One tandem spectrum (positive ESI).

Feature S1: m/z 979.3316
'501.1591': 100
'317.0873': 54
'922.0162': 41
'509.8526': 33
'502.1649': 31
'483.0971': 28
'780.6128': 28
'199.1751': 27
'441.8567': 27
'239.1139': 26 (C9H19O7+)
'600.9069': 25
'775.8990': 25
'655.9235': 24
'760.8165': 23
ID: Tentative composition C40H60NaO26+. Another ion of the same compound would help confirm this. RT 2.1 min.

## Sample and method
Species: Homo sapiens
Mass spectrometer: maXis
Study design: Skin swabs from many body sites of two healthy volunteers were analysed by LC-MS/MS to map the molecular composition of the skin surface in 3D. Beauty products used by the subjects and blanks are also included.
This injection: clinical group: healthy; extract: ethanol-water (1:1); method: electrospray ionization (positive), C18 reverse phase, maXis Impact; material: skin swab
Dataset: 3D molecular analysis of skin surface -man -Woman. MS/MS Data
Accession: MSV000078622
